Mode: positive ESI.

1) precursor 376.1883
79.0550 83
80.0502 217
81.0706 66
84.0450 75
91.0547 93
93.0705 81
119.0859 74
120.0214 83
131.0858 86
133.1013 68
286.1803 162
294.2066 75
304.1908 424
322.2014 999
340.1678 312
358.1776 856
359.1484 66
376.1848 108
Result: Precursor loses 2 H2O to 340.1678. Small ions: 133.1013 C10H13+, 131.0858 C10H11+, 119.0859 C9H11+, 93.0705 C7H9+, 91.0547 C7H7+, 84.0450 C4H6NO+, 81.0706 C6H9+, 80.0502 C5H6N+, 79.0550 C6H7+. tR 6.6 min.

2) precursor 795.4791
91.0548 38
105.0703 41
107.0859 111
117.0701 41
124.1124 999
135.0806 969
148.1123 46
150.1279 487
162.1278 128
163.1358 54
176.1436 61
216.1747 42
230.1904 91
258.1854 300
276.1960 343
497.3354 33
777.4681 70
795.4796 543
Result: Small ions: 162.1278 C11H16N+, 150.1279 C10H16N+, 135.0806 C9H11O+, 124.1124 C8H14N+, 107.0859 C8H11+. tR 7.1 min.

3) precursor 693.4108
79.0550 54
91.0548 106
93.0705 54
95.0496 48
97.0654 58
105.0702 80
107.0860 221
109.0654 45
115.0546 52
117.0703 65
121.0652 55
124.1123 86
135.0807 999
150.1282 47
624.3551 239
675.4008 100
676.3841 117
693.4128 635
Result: Formula candidates: C40H57N2O8+ (score 0.73, explains 94%); C32H61N4O10S+ (score 0.18, explains 97%). Under C40H57N2O8+: peaks explained: 675.4008 C40H55N2O7+, 624.3551 C36H50NO8+, 150.1282 C10H16N+, 135.0807 C9H11O+, 124.1123 C8H14N+, 121.0652 C8H9O+, 117.0703 C9H9+, 115.0546 C9H7+, 109.0654 C7H9O+, 107.0860 C8H11+, 105.0702 C8H9+, 97.0654 C6H9O+, 95.0496 C6H7O+, 93.0705 C7H9+, 91.0548 C7H7+, 79.0550 C6H7+. tR 6.6 min.

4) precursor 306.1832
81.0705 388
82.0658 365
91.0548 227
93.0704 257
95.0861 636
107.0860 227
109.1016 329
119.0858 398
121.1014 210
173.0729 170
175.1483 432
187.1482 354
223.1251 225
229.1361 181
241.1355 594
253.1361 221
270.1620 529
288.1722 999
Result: Precursor loses 2 H2O to 270.1620. Small ions: 121.1014 C9H13+, 119.0858 C9H11+, 109.1016 C8H13+, 107.0860 C8H11+, 95.0861 C7H11+, 93.0704 C7H9+, 91.0548 C7H7+, 82.0658 C5H8N+, 81.0705 C6H9+. tR 6.8 min.

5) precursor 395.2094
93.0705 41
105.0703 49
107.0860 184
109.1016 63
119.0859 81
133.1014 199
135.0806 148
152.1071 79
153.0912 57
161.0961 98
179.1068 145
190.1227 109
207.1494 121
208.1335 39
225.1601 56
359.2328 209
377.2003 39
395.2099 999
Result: Precursor loses H2O to 377.2003, HCl to 359.2328. Small ions: 152.1071 C9H14NO+, 135.0806 C9H11O+, 133.1014 C10H13+, 119.0859 C9H11+, 109.1016 C8H13+, 107.0860 C8H11+, 105.0703 C8H9+, 93.0705 C7H9+. tR 6.9 min.

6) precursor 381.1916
105.0703 151 C8H9+
107.0859 302 C8H11+
115.0394 230 C5H7O3+
121.1016 156 C9H13+
124.1124 401
135.0805 999 C9H11O+
151.0755 201 C9H11O2+
258.1859 142
276.1957 268
303.1591 192
324.2068 176
333.2118 695
333.7141 205
335.1859 153 C19H27O5+
346.1726 160
351.2000 399
363.1807 193 C20H27O6+
364.1830 181
Result: Ion formula probably C20H29O7+. Another ion of the same compound would help confirm this. (p = 0.84). tR 6.7 min.

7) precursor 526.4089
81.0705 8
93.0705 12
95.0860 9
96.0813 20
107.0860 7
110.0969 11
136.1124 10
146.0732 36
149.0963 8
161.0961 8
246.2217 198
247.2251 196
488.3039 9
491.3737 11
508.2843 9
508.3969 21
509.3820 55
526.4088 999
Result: Small ions: 110.0969 C7H12N+, 96.0813 C6H10N+, 93.0705 C7H9+. tR 7.1 min.

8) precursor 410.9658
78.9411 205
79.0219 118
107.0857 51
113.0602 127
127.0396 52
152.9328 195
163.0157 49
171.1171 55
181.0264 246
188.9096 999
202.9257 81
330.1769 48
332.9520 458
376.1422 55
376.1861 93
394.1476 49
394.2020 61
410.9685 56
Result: Reads as inorganic or metal-containing ion. (p = 0.80). tR 6.8 min.

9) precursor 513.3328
91.0548 189 C7H7+
93.0705 999 C7H9+
95.0861 299 C7H11+
105.0704 255 C8H9+
107.0860 469 C8H11+
119.0859 234 C9H11+
122.0968 683 C8H12N+
124.1124 155 C8H14N+
131.0858 156 C10H11+
133.1012 185 C10H13+
143.0858 189 C11H11+
144.0810 253 C10H10N+
145.1015 206
164.1069 234 C10H14NO+
190.0864 507 C11H12NO2+
208.0969 916 C11H14NO3+
210.1124 214 C11H16NO3+
513.3327 150 precursor
Result: Ion formula probably C30H45N2O5+. (p = 0.82). tR 7.3 min.

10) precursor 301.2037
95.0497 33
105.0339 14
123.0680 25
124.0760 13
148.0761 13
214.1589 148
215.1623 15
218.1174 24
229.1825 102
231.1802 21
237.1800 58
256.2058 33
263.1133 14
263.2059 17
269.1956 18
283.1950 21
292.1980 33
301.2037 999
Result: Precursor loses H2O to 283.1950. Small ions: 124.0760 C7H10NO+, 95.0497 C6H7O+. tR 7.1 min.

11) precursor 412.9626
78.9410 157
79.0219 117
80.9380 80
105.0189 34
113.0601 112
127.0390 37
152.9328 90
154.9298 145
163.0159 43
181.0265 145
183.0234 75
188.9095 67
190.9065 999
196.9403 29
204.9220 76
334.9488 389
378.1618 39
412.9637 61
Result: Reads as inorganic or metal-containing ion. (p = 0.80). tR 6.8 min.

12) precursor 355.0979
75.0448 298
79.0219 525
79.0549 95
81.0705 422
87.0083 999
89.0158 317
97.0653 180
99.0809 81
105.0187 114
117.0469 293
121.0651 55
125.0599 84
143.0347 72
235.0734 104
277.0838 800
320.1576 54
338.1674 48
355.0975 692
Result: Small ions: 143.0347 C6H7O4+, 125.0599 C7H9O2+, 121.0651 C8H9O+, 105.0187 C3H5O4+, 99.0809 C6H11O+, 97.0653 C6H9O+, 87.0083 C3H3O3+, 81.0705 C6H9+, 79.0549 C6H7+, 75.0448 C3H7O2+. tR 7.0 min.

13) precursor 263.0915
81.0705 128 C6H9+
93.0705 143 C7H9+
105.0704 145 C8H9+
107.0859 141 C8H11+
119.0858 140 C9H11+
133.1012 133 C10H13+
143.0858 116 C11H11+
157.1014 122 C12H13+
179.0704 175 C10H11O3+
189.0548 123 C11H9O3+
203.1064 164
207.0654 999 C11H11O4+
217.1224 240
245.1170 287
245.1533 172
246.2218 527
249.2087 287
263.0925 164 precursor
Result: Ion formula probably C14H15O5+. (p = 0.65). tR 7.3 min.

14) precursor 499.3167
79.0549 348 C6H7+
81.0705 404 C6H9+
93.0704 558 C7H9+
95.0860 420 C7H11+
105.0703 480 C8H9+
107.0859 999 C8H11+
108.0812 860 C7H10N+
119.0857 389 C9H11+
124.1123 898 C8H14N+
131.0859 312 C10H11+
133.1013 307 C10H13+
143.0855 308 C11H11+
145.1014 388
176.0707 579 C10H10NO2+
178.0862 405 C10H12NO2+
194.0813 670 C10H12NO3+
196.0969 518 C10H14NO3+
212.0918 437 C10H14NO4+
Result: Ion formula probably C29H43N2O5+. (p = 0.82). tR 7.0 min.

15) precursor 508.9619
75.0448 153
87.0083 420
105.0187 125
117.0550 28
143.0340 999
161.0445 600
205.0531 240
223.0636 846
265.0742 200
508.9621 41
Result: Small ions: 105.0187 C3H5O4+, 87.0083 C3H3O3+, 75.0448 C3H7O2+. tR 7.0 min.

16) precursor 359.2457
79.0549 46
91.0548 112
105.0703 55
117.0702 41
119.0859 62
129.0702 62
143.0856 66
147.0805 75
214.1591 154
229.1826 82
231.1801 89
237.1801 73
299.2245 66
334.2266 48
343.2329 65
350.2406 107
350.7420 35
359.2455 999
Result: Precursor loses C2H4O2 to 299.2245. Small ions: 147.0805 C10H11O+, 143.0856 C11H11+, 129.0702 C10H9+, 119.0859 C9H11+, 117.0702 C9H9+, 105.0703 C8H9+, 91.0548 C7H7+, 79.0549 C6H7+. tR 7.2 min.

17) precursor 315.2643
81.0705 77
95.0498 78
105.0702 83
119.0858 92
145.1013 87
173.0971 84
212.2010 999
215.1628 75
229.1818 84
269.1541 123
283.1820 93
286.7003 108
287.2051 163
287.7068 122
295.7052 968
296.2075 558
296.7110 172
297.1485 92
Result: Ion formula C17H35N2O3+; adduct and structure open. tR 7.2 min.

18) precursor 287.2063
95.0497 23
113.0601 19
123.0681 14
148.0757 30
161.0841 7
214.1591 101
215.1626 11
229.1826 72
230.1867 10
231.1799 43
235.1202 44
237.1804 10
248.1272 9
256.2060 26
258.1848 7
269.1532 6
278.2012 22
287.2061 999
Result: Unknown. tR 7.2 min.

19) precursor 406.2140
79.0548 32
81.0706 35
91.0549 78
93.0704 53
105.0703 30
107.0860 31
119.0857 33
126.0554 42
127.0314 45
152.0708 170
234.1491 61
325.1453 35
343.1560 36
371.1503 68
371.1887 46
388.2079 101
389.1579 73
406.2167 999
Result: Small ions: 152.0708 C8H10NO2+, 126.0554 C6H8NO2+, 119.0857 C9H11+, 107.0860 C8H11+, 105.0703 C8H9+, 93.0704 C7H9+, 91.0549 C7H7+, 81.0706 C6H9+, 79.0548 C6H7+. tR 6.5 min.

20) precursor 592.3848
81.0704 28
93.0703 32
95.0497 34
104.1073 110 C5H14NO+
105.0704 29
107.0862 34
109.0651 31
111.0445 28
122.0968 112 C8H12N+
123.0807 30
131.0863 29
140.1071 882 C8H14NO+
182.1191 27
184.0735 76
532.3674 42
557.2421 36
574.3746 120 C33H52NO7+
592.3856 999 precursor
Result: Ion formula probably C33H54NO8+. This scan alone may not settle the call. (p = 0.89). tR 7.0 min.

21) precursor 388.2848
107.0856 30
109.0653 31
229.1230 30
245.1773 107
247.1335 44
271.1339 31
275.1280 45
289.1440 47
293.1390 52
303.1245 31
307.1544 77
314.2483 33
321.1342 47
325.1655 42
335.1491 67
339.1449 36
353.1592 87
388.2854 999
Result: Ion formula probably C24H38NO3+. The call may need more than this one scan. tR 6.5 min.

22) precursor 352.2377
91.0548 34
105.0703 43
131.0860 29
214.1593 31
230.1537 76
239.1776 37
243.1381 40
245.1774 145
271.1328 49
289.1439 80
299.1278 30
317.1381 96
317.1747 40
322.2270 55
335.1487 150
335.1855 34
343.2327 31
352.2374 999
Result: Reads as calcium adduct ion (CaC15H38NO5+). (p = 0.50). tR 6.6 min.

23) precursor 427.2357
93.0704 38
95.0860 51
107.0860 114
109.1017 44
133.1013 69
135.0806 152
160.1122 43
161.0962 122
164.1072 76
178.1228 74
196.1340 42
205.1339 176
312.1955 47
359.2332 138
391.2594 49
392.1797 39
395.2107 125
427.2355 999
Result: Formula candidates: C22H36ClN2O4+ (score 0.10, explains 96%). Precursor loses CH4O to 395.2107, HCl to 391.2594. Small ions: 164.1072 C10H14NO+, 161.0962 C11H13O+, 160.1122 C11H14N+, 135.0806 C9H11O+, 133.1013 C10H13+, 109.1017 C8H13+, 107.0860 C8H11+, 95.0860 C7H11+, 93.0704 C7H9+. tR 6.6 min.

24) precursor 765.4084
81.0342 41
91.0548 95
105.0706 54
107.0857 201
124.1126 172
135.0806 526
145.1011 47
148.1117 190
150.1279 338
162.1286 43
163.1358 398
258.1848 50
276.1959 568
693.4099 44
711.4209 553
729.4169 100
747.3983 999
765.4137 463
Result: Small ions: 150.1279 C10H16N+, 135.0806 C9H11O+, 124.1126 C8H14N+, 107.0857 C8H11+, 105.0706 C8H9+, 91.0548 C7H7+. tR 6.6 min.

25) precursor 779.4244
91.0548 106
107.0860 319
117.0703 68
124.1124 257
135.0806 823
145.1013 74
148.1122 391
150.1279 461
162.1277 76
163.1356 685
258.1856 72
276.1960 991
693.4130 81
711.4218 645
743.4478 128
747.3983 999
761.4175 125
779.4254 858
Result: Precursor loses H2O to 761.4175. Small ions: 150.1279 C10H16N+, 148.1122 C10H14N+, 135.0806 C9H11O+, 124.1124 C8H14N+, 117.0703 C9H9+, 107.0860 C8H11+, 91.0548 C7H7+. tR 7.3 min.

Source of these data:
Source given for the study: environmental samples
Instrument: Q Exactive
Preparation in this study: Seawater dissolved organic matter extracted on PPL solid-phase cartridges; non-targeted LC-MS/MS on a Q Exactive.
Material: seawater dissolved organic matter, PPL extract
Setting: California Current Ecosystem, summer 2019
Extract: PPL solid-phase extraction
Title: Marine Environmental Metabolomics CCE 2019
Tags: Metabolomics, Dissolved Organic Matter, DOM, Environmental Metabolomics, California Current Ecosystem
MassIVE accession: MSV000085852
